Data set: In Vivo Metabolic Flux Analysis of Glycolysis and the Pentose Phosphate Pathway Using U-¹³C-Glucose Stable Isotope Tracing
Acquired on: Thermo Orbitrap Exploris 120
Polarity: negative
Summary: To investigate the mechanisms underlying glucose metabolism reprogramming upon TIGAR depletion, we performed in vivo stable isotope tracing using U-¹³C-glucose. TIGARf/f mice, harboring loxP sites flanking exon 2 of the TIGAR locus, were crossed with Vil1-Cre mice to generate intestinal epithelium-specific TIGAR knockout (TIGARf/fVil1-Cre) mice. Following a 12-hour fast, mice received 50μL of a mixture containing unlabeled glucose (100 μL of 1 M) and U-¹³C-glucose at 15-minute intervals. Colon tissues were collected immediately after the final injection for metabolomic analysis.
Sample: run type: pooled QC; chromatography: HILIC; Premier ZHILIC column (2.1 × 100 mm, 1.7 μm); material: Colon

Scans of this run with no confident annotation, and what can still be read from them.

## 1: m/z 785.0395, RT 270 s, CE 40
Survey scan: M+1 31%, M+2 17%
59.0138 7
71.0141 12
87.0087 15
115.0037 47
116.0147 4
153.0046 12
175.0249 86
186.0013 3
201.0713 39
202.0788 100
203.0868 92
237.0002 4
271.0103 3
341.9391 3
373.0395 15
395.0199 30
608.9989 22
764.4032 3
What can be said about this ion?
Fragments with one fitting formula: 115.0037 C4H3O4-, 87.0087 C3H3O3-, 71.0141 C3H3O2-, 59.0138 C2H3O2-. Formula: undetermined. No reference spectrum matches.

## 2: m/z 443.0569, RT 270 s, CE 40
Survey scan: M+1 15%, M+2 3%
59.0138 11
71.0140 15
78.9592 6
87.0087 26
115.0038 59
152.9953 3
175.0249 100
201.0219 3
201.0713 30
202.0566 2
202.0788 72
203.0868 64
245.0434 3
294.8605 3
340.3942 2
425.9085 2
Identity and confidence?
Fragments with one fitting formula: 115.0038 C4H3O4-, 87.0087 C3H3O3-, 71.0140 C3H3O2-, 59.0138 C2H3O2-. Formula candidates: C16H15N2O13- (score 0.39, explains 84%). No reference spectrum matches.

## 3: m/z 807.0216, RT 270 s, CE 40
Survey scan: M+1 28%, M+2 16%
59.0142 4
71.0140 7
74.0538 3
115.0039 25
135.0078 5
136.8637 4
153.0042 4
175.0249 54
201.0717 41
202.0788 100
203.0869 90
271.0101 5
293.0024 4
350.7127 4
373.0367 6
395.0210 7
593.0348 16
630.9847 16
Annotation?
Fragments with one fitting formula: 115.0039 C4H3O4-, 71.0140 C3H3O2-. Formula: undetermined. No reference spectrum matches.

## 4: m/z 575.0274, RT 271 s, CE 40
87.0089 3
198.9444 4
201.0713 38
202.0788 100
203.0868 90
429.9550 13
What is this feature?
Formula: undetermined. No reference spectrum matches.

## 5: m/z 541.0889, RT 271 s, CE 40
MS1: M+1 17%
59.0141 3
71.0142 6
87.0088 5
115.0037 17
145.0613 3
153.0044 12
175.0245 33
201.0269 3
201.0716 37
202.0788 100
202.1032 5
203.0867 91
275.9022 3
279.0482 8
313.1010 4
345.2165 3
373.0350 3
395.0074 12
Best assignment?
Fragments with one fitting formula: 115.0037 C4H3O4-, 71.0142 C3H3O2-. Formula: undetermined. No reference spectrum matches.

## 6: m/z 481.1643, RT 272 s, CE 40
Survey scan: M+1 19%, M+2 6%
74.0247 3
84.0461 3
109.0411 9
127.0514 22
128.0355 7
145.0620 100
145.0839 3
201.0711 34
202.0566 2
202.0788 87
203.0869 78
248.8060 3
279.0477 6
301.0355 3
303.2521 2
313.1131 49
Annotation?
Fragments with one fitting formula: 145.0620 C5H9N2O3-, 128.0355 C5H6NO3-, 127.0514 C5H7N2O2-, 109.0411 C5H5N2O-. Formula: undetermined. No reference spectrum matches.

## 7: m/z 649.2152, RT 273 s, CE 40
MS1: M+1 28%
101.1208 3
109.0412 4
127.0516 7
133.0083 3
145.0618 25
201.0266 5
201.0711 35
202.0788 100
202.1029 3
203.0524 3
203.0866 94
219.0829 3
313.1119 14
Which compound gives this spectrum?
Fragments with one fitting formula: 145.0618 C5H9N2O3-, 127.0516 C5H7N2O2-. Formula: undetermined. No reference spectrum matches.

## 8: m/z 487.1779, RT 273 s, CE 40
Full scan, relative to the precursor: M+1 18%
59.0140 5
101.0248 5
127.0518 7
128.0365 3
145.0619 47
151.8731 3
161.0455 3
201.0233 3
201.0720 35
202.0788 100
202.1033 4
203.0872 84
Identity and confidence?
Fragments with one fitting formula: 145.0619 C5H9N2O3-, 127.0518 C5H7N2O2-. Formula: undetermined. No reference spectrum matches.
